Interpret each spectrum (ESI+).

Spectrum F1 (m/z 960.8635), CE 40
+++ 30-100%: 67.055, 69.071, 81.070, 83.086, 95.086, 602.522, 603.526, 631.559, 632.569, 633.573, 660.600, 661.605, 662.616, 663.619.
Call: By mass alone: 95.086 C7H11+, 81.070 C6H9+, 67.055 C5H7+. The spectrum may be mixed. Retention 1013 s.

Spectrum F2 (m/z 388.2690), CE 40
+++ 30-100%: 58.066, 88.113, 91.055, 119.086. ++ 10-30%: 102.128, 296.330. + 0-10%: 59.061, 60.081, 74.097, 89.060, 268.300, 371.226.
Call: Tentative formulas, best first: C20H38NO6+ (score 0.84, explains 84%). Top candidate: [M+H]+ of C20H37NO6. Under C20H38NO6+: main product ions: 119.086 C9H11+, 91.055 C7H7+, 88.113 C5H14N+, 58.066 C3H8N+. The spectrum may be mixed. Retention 1014 s.

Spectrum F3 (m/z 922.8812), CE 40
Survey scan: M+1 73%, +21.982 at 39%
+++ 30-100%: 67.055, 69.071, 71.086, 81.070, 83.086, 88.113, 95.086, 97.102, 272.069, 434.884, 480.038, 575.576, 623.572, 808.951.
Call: Assigned ions: 575.576 C39H75O2+, 69.071 C5H9+. Best ion formula, uncertain: C58H116NO6+. Estimated probability 0.70. Retention 1014 s.

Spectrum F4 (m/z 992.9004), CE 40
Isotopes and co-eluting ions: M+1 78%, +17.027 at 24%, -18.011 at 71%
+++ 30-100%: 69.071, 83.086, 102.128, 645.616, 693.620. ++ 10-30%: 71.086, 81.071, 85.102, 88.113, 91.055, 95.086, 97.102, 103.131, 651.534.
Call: Best ion formula, uncertain: C65H118NO5+. Another ion of the same compound would help confirm this. Estimated probability 0.84. Retention 1015 s.

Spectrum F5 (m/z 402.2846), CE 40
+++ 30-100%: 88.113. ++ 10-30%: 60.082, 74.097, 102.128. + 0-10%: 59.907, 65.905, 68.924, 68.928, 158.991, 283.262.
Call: Peaks explained: 102.128 C6H16N+, 88.113 C5H14N+. Best ion formula, uncertain: C21H40NO6+. Estimated probability 0.72. The spectrum may be mixed. Retention 1015 s.

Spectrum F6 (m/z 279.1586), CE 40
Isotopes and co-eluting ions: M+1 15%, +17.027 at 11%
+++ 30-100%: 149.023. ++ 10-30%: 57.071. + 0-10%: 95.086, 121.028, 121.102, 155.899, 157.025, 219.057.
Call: Fragments: 149.023 C8H5O3+, 57.071 C4H9+. [M+H]+ of C16H22O4; probably Dibutyl phthalate, CCCCOC(=O)c1ccccc1C(=O)OCCCC or a near isomer. Class: Benzene and substituted derivatives. Estimated probability 0.81. Retention 1016 s.
Chance of each structure for C16H22O4 [M+H]+: Dibutyl phthalate, CCCCOC(=O)c1ccccc1C(=O)OCCCC (81%); Diisobutyl phthalate, CC(C)COC(=O)c1ccccc1C(=O)OCC(C)C (6%); none of these (13%)

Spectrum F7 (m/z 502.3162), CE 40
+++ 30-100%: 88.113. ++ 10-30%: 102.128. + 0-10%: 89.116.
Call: Best ion formula, uncertain: C29H44NO6+. The call may need more than this one scan. Estimated probability 0.82. The spectrum may be mixed. Retention 1017 s.

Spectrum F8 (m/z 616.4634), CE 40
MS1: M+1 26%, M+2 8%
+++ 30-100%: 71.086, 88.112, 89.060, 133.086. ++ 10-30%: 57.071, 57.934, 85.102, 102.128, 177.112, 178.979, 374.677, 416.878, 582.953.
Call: Fragment formulas: 177.112 C8H17O4+, 133.086 C6H13O3+, 89.060 C4H9O2+, 85.102 C6H13+, 71.086 C5H11+, 57.071 C4H9+. Best ion formula, uncertain: C30H66NO11+. Estimated probability 0.77. Retention 1017 s.

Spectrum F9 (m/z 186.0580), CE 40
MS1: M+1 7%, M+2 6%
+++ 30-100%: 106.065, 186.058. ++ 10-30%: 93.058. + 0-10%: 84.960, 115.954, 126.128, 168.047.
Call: Neutral losses: H2O to 168.047. Best ion formula, uncertain: C8H12NO2S+. The call may need more than this one scan. Estimated probability 0.84. Retention 1019 s.

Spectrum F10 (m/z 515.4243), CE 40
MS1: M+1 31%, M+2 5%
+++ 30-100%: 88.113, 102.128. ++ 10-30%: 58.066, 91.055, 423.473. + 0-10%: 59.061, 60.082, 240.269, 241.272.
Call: By mass alone: 102.128 C6H16N+, 88.113 C5H14N+, 58.066 C3H8N+. Tentative formulas, best first: C29H59N2O3S+ (score 0.29, explains 78%). Retention 1019 s.

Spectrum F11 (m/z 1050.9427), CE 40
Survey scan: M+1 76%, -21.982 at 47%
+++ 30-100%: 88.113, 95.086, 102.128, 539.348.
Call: Best ion formula, uncertain: C68H124NO6+. Estimated probability 0.64. Retention 1019 s.

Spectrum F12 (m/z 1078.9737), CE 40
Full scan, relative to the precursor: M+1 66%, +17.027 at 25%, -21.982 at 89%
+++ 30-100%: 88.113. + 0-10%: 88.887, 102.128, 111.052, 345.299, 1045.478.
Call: Best ion formula, uncertain: C68H129NNaO6+. Another ion of the same compound would help confirm this. Estimated probability 0.64. Retention 1019 s.

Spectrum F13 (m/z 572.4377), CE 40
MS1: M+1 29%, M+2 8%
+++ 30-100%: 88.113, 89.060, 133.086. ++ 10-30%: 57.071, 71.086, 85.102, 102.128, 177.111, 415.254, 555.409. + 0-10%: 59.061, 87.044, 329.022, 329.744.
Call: The ion is C28H62NO10+. Class: Organooxygen compounds. A better scan would help confirm this. Estimated probability 0.97. Retention 1020 s.

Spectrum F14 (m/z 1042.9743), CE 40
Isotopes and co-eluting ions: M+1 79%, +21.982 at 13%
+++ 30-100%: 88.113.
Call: Best ion formula, uncertain: C67H128NO6+. Estimated probability 0.72. Retention 1021 s.

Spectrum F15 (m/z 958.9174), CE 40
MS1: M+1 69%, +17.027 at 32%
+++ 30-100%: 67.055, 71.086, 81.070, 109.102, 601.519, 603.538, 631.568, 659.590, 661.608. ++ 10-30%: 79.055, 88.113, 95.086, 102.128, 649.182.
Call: By mass alone: 81.070 C6H9+, 71.086 C5H11+, 67.055 C5H7+. Retention 1021 s.

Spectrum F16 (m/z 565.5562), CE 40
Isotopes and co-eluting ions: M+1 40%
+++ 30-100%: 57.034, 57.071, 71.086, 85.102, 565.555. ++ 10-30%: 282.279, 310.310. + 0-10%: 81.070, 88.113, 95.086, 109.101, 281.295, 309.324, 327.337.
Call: Tentative formulas, best first: C37H73O3+ (score 0.76, explains 66%). Top candidate: [M+H]+ of C37H72O3. Under C37H73O3+: fragment formulas: 85.102 C6H13+, 71.086 C5H11+, 57.071 C4H9+. Retention 1021 s.

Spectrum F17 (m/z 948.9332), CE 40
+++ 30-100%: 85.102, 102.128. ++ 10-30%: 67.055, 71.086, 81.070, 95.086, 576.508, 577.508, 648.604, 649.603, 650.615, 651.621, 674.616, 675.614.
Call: By mass alone: 102.128 C6H16N+, 85.102 C6H13+, 81.070 C6H9+. The spectrum may be mixed. Retention 1022 s.

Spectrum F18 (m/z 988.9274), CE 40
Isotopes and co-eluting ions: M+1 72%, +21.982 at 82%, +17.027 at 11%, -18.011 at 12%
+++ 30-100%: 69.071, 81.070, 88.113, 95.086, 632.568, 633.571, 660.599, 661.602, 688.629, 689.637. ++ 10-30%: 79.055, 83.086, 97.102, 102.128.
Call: Fragment formulas: 688.629 C44H82NO4+, 660.599 C42H78NO4+, 95.086 C7H11+. Best ion formula, uncertain: C63H122NO6+. Class: Glycerolipids. Estimated probability 0.78. Retention 1023 s.

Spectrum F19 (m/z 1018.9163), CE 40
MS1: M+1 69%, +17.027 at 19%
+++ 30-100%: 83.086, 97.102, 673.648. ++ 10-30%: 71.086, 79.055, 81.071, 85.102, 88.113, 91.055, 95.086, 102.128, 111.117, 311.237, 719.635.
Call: Peaks explained: 673.648 C45H85O3+, 97.102 C7H13+, 83.086 C6H11+. Best ion formula, uncertain: C67H120NO5+. Estimated probability 0.68. Retention 1023 s.

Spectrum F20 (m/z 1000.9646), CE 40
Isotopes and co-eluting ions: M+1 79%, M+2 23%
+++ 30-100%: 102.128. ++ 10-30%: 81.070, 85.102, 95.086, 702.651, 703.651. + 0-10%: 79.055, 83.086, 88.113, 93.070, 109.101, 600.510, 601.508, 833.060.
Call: Best ion formula, uncertain: C65H126NO5+. Another ion of the same compound would help confirm this. Estimated probability 0.68. Retention 1023 s.

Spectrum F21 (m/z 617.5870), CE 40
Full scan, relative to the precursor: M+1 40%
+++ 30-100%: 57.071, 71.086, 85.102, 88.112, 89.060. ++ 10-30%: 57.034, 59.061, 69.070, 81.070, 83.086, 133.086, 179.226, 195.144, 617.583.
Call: By mass alone: 89.060 C4H9O2+, 71.086 C5H11+, 57.071 C4H9+. Commonly read as 89.060 (polyethylene glycol unit), though other structures fit. Retention 1023 s.

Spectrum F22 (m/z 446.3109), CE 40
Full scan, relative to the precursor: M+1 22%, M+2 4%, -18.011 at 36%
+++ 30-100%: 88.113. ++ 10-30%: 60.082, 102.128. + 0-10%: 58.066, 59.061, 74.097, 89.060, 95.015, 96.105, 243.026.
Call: By mass alone: 102.128 C6H16N+, 88.113 C5H14N+, 60.082 C3H10N+. Retention 1024 s.

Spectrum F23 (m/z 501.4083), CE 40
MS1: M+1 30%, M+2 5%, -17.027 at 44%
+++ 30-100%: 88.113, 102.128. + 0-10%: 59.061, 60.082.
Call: Best ion formula, uncertain: C24H57N2O8+. Another ion of the same compound would help confirm this. Estimated probability 0.60. Retention 1024 s.

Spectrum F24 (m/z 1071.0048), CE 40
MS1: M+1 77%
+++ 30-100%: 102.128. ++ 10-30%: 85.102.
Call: Best ion formula, uncertain: C69H132NO6+. Class: Glycerolipids. Estimated probability 0.72. Retention 1025 s.

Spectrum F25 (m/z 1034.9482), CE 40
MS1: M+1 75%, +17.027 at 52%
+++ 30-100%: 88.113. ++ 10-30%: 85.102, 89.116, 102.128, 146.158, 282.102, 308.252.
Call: By mass alone: 102.128 C6H16N+, 88.113 C5H14N+, 85.102 C6H13+. Retention 1025 s.

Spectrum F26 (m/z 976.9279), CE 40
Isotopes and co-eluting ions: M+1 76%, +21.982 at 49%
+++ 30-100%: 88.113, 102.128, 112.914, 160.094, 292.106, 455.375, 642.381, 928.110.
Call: Best ion formula, uncertain: C62H122NO6+. A better scan would help confirm this. Estimated probability 0.69. Retention 1026 s.

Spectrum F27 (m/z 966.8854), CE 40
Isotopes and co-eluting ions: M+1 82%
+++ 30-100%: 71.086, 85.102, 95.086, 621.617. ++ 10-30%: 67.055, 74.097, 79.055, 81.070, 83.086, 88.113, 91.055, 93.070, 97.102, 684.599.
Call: Fragment formulas: 621.617 C41H81O3+, 95.086 C7H11+, 85.102 C6H13+, 71.086 C5H11+. Best ion formula, uncertain: C63H116NO5+. Estimated probability 0.50. Retention 1027 s.

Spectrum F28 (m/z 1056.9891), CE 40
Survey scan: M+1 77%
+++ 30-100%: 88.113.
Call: Best ion formula, uncertain: C68H130NO6+. A better scan would help confirm this. Estimated probability 0.86. Retention 1028 s.

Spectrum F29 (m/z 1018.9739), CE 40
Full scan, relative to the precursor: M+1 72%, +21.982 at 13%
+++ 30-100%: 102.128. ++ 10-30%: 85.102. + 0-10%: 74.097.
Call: Best ion formula, uncertain: C65H128NO6+. Class: Glycerolipids. Estimated probability 0.88. Retention 1028 s.

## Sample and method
Source: Mus musculus
Mass spectrometer: Thermo Q Exactive Plus Orbitrap
This injection: method: positive ion mode, reversed phase C18; treatment: transverse aortic constriction; genotype: Fgf21 floxed control (wild type); time: 3 days post-surgery; material: heart; sample source: Heart
Data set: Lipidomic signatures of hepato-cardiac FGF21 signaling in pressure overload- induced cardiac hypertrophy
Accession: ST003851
